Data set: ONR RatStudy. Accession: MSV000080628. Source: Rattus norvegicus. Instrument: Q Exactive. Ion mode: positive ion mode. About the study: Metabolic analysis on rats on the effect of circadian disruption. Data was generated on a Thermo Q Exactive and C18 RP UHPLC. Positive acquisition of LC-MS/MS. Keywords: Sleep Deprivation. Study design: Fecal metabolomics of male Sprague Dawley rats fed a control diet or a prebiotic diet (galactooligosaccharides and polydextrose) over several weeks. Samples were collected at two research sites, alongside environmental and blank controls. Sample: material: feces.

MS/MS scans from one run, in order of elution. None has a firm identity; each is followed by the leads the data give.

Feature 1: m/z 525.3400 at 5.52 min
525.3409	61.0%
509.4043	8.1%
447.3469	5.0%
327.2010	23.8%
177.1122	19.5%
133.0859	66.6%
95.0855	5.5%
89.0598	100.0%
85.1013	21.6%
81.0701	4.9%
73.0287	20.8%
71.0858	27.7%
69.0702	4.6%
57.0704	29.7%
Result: By mass alone: 95.0855 C7H11+, 89.0598 C4H9O2+, 85.1013 C6H13+, 73.0287 C3H5O2+, 71.0858 C5H11+, 57.0704 C4H9+. Commonly read as 89.0598 (polyethylene glycol unit), though other structures fit. Tentative formulas, best first: C29H49O8+ (score 0.31, explains 93%).

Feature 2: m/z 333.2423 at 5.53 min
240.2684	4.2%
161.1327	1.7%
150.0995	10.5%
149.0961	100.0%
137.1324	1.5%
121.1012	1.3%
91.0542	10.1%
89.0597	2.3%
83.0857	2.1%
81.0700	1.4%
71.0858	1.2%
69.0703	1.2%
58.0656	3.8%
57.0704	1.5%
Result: Ion formula probably C21H33O3+. This spectrum alone may not be enough to confirm it. Estimated probability 0.63.
Annotated peaks: 149.0961 C10H13O+ | 91.0542 C7H7+

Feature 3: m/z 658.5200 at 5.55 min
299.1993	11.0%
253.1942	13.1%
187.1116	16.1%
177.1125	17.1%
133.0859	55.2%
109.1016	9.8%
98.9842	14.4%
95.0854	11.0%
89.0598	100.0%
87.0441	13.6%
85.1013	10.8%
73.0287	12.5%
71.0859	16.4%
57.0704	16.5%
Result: Ion formula probably C37H72NO8+. This spectrum alone may not be enough to confirm it. Estimated probability 0.62.
Candidates for C37H68O8 [M+NH4]+, with the chance of each: 0.23 CCCCC(CC)C(=O)OCC(COC(=O)C(CC)CCCC)(COC(=O)C(CC)CCCC)COC(=O)C(CC)CCCC | 0.07 CCCC(CCC)C(=O)OCC(COC(=O)C(CCC)CCC)(COC(=O)C(CCC)CCC)COC(=O)C(CCC)CCC | 0.70 not listed
Annotated peaks: 299.1993 C20H27O2+ | 253.1942 C19H25+ | 187.1116 C13H15O+ | 109.1016 C8H13+ | 95.0854 C7H11+ | 87.0441 C4H7O2+ | 85.1013 C6H13+ | 73.0287 C3H5O2+ | 71.0859 C5H11+ | 57.0704 C4H9+

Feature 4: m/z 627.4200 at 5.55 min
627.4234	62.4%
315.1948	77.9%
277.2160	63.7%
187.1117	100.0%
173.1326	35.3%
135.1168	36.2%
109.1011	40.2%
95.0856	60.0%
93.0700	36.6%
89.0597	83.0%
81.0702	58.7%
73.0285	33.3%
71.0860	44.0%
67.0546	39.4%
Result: By mass alone: 173.1326 C13H17+, 135.1168 C10H15+, 109.1011 C8H13+, 95.0856 C7H11+, 93.0700 C7H9+, 89.0597 C4H9O2+, 81.0702 C6H9+, 73.0285 C3H5O2+, 71.0860 C5H11+, 67.0546 C5H7+. Commonly read as 89.0597 (polyethylene glycol unit), though other structures fit.

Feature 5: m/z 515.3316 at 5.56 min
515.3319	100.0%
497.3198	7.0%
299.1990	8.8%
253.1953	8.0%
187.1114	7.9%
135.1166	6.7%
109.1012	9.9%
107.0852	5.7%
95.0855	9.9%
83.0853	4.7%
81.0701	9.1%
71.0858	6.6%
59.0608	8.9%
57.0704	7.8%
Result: Ion formula probably C29H48NaO6+. This ion alone may not settle the call. Estimated probability 0.64.
Annotated peaks: 515.3319 C29H48NaO6+ precursor | 253.1953 C19H25+ | 187.1114 C13H15O+ | 135.1166 C10H15+ | 109.1012 C8H13+ | 107.0852 C8H11+ | 95.0855 C7H11+ | 83.0853 C6H11+ | 81.0701 C6H9+ | 71.0858 C5H11+ | 57.0704 C4H9+

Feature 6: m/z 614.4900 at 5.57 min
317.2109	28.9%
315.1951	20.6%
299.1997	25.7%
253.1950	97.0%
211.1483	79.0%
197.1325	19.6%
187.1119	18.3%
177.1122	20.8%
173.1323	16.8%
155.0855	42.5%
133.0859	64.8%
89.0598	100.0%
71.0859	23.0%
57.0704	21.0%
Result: By mass alone: 173.1323 C13H17+, 155.0855 C12H11+, 89.0598 C4H9O2+, 71.0859 C5H11+, 57.0704 C4H9+. Commonly read as 89.0598 (polyethylene glycol unit), though other structures fit.

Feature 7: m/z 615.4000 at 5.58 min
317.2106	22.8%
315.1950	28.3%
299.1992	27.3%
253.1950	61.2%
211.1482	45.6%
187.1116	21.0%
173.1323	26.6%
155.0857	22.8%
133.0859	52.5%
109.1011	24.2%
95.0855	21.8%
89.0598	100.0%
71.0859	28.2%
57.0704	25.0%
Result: By mass alone: 173.1323 C13H17+, 155.0857 C12H11+, 109.1011 C8H13+, 95.0855 C7H11+, 89.0598 C4H9O2+, 71.0859 C5H11+, 57.0704 C4H9+. Commonly read as 89.0598 (polyethylene glycol unit), though other structures fit. Tentative formulas, best first: C33H60O8P+ (score 0.17, explains 100%); C35H55N2O7+ (score 0.09, explains 100%).

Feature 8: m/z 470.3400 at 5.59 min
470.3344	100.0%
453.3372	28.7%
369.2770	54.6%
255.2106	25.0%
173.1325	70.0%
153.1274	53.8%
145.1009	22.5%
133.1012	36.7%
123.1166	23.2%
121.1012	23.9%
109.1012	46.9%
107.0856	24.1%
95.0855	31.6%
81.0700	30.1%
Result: By mass alone: 173.1325 C13H17+, 145.1009 C11H13+, 133.1012 C10H13+, 123.1166 C9H15+, 109.1012 C8H13+, 107.0856 C8H11+, 95.0855 C7H11+, 81.0700 C6H9+. Tentative formulas, best first: C26H49NO4P+ (score 0.14, explains 96%).

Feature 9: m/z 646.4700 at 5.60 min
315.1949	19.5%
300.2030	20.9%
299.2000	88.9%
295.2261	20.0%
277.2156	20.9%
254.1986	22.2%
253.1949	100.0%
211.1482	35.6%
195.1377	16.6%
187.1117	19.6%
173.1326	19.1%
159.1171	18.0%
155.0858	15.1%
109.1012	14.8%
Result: By mass alone: 173.1326 C13H17+, 159.1171 C12H15+, 155.0858 C12H11+, 109.1012 C8H13+.

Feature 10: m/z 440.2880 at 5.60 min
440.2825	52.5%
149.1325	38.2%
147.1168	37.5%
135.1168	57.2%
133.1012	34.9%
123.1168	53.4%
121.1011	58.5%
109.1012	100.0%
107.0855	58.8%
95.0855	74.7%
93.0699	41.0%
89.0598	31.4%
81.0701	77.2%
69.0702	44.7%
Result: By mass alone: 149.1325 C11H17+, 147.1168 C11H15+, 135.1168 C10H15+, 133.1012 C10H13+, 123.1168 C9H15+, 109.1012 C8H13+, 107.0855 C8H11+, 95.0855 C7H11+, 93.0699 C7H9+, 89.0598 C4H9O2+, 81.0701 C6H9+, 69.0702 C5H9+. Commonly read as 89.0598 (polyethylene glycol unit), though other structures fit. Tentative formulas, best first: C20H42NO9+ (score 0.14, explains 96%).

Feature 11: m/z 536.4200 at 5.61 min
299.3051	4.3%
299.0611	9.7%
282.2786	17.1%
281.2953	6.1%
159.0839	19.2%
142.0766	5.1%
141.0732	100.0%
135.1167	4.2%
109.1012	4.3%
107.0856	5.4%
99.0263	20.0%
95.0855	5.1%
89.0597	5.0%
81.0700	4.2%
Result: By mass alone: 107.0856 C8H11+, 95.0855 C7H11+, 89.0597 C4H9O2+.

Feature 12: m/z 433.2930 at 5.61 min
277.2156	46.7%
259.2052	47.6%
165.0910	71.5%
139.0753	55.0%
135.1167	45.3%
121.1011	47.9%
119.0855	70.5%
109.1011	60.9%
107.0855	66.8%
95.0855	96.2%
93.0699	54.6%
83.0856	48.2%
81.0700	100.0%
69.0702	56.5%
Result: Ion formula probably C24H42NaO5+. This ion alone may not settle the call. Estimated probability 0.62.
Annotated peaks: 259.2052 C18H27O+ | 165.0910 C10H13O2+ | 139.0753 C8H11O2+ | 135.1167 C10H15+ | 119.0855 C9H11+ | 109.1011 C8H13+ | 107.0855 C8H11+ | 95.0855 C7H11+ | 93.0699 C7H9+ | 83.0856 C6H11+ | 81.0700 C6H9+ | 69.0702 C5H9+

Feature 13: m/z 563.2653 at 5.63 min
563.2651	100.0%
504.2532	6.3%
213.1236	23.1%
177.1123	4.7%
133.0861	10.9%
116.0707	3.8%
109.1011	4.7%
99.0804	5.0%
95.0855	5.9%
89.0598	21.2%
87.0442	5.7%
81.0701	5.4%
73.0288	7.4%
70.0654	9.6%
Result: By mass alone: 116.0707 C5H10NO2+, 109.1011 C8H13+, 95.0855 C7H11+, 89.0598 C4H9O2+, 87.0442 C4H7O2+, 81.0701 C6H9+, 73.0288 C3H5O2+, 70.0654 C4H8N+. Commonly read as 89.0598 (polyethylene glycol unit), 70.0654 (proline immonium), though other structures fit.

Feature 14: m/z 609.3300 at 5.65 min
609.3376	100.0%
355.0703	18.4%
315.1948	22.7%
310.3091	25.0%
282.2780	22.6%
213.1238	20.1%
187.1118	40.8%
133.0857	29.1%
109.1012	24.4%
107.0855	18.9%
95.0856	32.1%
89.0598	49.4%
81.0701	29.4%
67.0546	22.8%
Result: By mass alone: 109.1012 C8H13+, 107.0855 C8H11+, 95.0856 C7H11+, 89.0598 C4H9O2+, 81.0701 C6H9+, 67.0546 C5H7+. Commonly read as 89.0598 (polyethylene glycol unit), though other structures fit.

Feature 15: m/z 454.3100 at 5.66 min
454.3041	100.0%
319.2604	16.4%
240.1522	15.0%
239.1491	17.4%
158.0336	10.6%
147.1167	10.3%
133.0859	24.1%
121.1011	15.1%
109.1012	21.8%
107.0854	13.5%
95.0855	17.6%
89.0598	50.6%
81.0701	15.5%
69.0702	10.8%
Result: By mass alone: 147.1167 C11H15+, 109.1012 C8H13+, 107.0854 C8H11+, 95.0855 C7H11+, 89.0598 C4H9O2+, 81.0701 C6H9+, 69.0702 C5H9+. Commonly read as 89.0598 (polyethylene glycol unit), though other structures fit.

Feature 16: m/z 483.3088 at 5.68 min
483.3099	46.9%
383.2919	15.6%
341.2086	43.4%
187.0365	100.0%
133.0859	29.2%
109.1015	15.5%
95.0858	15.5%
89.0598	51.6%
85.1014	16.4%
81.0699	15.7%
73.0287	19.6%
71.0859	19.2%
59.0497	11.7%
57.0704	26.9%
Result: By mass alone: 109.1015 C8H13+, 95.0858 C7H11+, 89.0598 C4H9O2+, 85.1014 C6H13+, 81.0699 C6H9+, 73.0287 C3H5O2+, 71.0859 C5H11+, 59.0497 C3H7O+, 57.0704 C4H9+. Commonly read as 89.0598 (polyethylene glycol unit), though other structures fit. Tentative formulas, best first: C23H48O8P+ (score 0.31, explains 93%).

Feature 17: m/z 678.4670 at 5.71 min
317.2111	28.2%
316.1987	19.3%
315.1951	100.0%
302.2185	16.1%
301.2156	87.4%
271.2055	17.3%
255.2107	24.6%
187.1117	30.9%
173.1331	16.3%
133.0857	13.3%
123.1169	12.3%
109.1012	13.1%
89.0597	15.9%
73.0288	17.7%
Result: By mass alone: 173.1331 C13H17+, 123.1169 C9H15+, 109.1012 C8H13+, 89.0597 C4H9O2+, 73.0288 C3H5O2+. Commonly read as 89.0597 (polyethylene glycol unit), though other structures fit.

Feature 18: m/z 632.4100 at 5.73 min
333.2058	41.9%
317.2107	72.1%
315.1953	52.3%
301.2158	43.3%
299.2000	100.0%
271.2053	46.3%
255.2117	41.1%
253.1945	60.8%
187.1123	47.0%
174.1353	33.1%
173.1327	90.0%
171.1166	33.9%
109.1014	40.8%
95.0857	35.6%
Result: By mass alone: 173.1327 C13H17+, 171.1166 C13H15+, 109.1014 C8H13+, 95.0857 C7H11+.

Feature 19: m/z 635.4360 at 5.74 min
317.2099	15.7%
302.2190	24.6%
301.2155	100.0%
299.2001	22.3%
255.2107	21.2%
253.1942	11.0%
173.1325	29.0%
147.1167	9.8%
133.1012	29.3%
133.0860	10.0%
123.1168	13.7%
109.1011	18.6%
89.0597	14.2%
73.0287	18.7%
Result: By mass alone: 173.1325 C13H17+, 147.1167 C11H15+, 133.1012 C10H13+, 123.1168 C9H15+, 109.1011 C8H13+, 89.0597 C4H9O2+, 73.0287 C3H5O2+.

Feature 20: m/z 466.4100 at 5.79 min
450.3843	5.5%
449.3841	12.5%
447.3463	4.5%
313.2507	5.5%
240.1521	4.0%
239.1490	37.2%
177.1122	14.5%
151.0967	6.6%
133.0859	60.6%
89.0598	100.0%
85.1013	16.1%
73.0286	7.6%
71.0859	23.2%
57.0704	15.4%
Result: Tentatively CCCCCCCCCCCCCCCOCCOCCOCCOCCOCCO or a related isomer (C25H52O6, [M+NH4]+). Class: Organooxygen compounds. Estimated probability 0.56.
Candidates for C25H52O6 [M+NH4]+, with the chance of each: 0.56 CCCCCCCCCCCCCCCOCCOCCOCCOCCOCCO | 0.44 not listed
Annotated peaks: 449.3841 C25H53O6+ | 239.1490 C10H23O6+ | 151.0967 C6H15O4+ | 85.1013 C6H13+ | 73.0286 C3H5O2+ | 71.0859 C5H11+ | 57.0704 C4H9+

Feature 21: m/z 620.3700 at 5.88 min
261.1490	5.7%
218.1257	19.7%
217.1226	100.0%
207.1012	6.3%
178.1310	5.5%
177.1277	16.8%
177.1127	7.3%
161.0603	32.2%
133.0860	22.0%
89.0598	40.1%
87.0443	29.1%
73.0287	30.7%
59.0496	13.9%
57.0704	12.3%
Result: By mass alone: 89.0598 C4H9O2+, 87.0443 C4H7O2+, 73.0287 C3H5O2+, 59.0496 C3H7O+, 57.0704 C4H9+. Commonly read as 89.0598 (polyethylene glycol unit), though other structures fit.

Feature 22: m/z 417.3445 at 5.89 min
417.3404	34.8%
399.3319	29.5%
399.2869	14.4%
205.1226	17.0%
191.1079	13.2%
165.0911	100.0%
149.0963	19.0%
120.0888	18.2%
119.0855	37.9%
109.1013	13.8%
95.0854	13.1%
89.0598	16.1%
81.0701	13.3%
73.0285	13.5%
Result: By mass alone: 119.0855 C9H11+, 109.1013 C8H13+, 95.0854 C7H11+, 89.0598 C4H9O2+, 81.0701 C6H9+, 73.0285 C3H5O2+. Commonly read as 89.0598 (polyethylene glycol unit), though other structures fit.

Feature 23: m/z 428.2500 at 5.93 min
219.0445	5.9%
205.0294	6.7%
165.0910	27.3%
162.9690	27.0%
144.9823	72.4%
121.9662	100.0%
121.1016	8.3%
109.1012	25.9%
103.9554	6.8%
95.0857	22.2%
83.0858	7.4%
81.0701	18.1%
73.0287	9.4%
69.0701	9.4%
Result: By mass alone: 109.1012 C8H13+, 95.0857 C7H11+, 83.0858 C6H11+, 81.0701 C6H9+, 73.0287 C3H5O2+, 69.0701 C5H9+.

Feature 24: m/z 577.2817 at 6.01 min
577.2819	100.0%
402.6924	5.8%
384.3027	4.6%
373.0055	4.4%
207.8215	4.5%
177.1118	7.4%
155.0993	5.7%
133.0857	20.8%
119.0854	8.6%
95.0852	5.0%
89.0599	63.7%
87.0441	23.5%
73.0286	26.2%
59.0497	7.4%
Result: By mass alone: 119.0854 C9H11+, 95.0852 C7H11+, 89.0599 C4H9O2+, 87.0441 C4H7O2+, 73.0286 C3H5O2+, 59.0497 C3H7O+. Commonly read as 89.0599 (polyethylene glycol unit), though other structures fit. Tentative formulas, best first: C27H45O13+ (score 0.15, explains 74%); C34H41O8+ (score 0.11, explains 70%).

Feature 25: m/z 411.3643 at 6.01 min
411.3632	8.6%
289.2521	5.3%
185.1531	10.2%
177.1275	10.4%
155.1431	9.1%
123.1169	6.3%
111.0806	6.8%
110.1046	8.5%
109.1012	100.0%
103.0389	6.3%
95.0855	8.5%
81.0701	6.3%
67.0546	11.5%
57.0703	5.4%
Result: Ion formula probably C29H47O+. Estimated probability 0.89.
Annotated peaks: 411.3632 C29H47O+ precursor | 289.2521 C20H33O+ | 177.1275 C12H17O+ | 155.1431 C10H19O+ | 123.1169 C9H15+ | 111.0806 C7H11O+ | 109.1012 C8H13+ | 95.0855 C7H11+ | 81.0701 C6H9+ | 67.0546 C5H7+ | 57.0703 C4H9+

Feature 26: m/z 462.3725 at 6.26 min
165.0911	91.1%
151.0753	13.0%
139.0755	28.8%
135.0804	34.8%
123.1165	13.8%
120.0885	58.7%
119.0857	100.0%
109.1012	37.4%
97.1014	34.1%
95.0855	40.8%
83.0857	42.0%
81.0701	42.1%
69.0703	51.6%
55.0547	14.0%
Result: Ion formula probably C32H48NO+. This ion alone may not settle the call. Estimated probability 0.70.
Annotated peaks: 135.0804 C9H11O+ | 123.1165 C9H15+ | 119.0857 C9H11+ | 109.1012 C8H13+ | 97.1014 C7H13+ | 95.0855 C7H11+ | 83.0857 C6H11+ | 81.0701 C6H9+ | 69.0703 C5H9+ | 55.0547 C4H7+

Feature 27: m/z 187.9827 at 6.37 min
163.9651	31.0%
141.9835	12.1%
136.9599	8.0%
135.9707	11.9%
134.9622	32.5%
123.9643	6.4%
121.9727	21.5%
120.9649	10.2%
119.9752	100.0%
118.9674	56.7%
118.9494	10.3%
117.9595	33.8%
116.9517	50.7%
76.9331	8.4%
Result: Reads as inorganic or metal-containing ion. Estimated probability 0.80.

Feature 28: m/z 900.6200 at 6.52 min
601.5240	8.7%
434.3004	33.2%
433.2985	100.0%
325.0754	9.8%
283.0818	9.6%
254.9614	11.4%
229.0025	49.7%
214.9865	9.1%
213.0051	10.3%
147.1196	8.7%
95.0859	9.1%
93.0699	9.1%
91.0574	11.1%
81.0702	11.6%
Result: By mass alone: 95.0859 C7H11+, 93.0699 C7H9+, 81.0702 C6H9+.

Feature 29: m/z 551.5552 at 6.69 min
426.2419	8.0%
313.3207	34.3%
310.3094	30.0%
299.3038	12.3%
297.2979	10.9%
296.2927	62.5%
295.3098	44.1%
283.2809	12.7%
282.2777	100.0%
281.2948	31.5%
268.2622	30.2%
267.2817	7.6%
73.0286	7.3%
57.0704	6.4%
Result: Tentatively N-[2-(hexadecanoylamino)ethyl]heptadecanamide, CCCCCCCCCCCCCCCCC(=O)NCCNC(=O)CCCCCCCCCCCCCCC or a related isomer (C35H70N2O2, [M+H]+). Class: Fatty Acyls. Estimated probability 0.56.
Candidates for C35H70N2O2 [M+H]+, with the chance of each: 0.56 N-[2-(hexadecanoylamino)ethyl]heptadecanamide, CCCCCCCCCCCCCCCCC(=O)NCCNC(=O)CCCCCCCCCCCCCCC | 0.08 N-[3-(hexadecanoylamino)propyl]hexadecanamide, CCCCCCCCCCCCCCCC(=O)NCCCNC(=O)CCCCCCCCCCCCCCC | 0.36 not listed
Annotated peaks: 313.3207 C19H41N2O+ | 310.3094 C20H40NO+ | 299.3038 C18H39N2O+ | 295.3098 C19H39N2+ | 282.2777 C18H36NO+ | 281.2948 C18H37N2+ | 268.2622 C17H34NO+ | 73.0286 C3H5O2+ | 57.0704 C4H9+
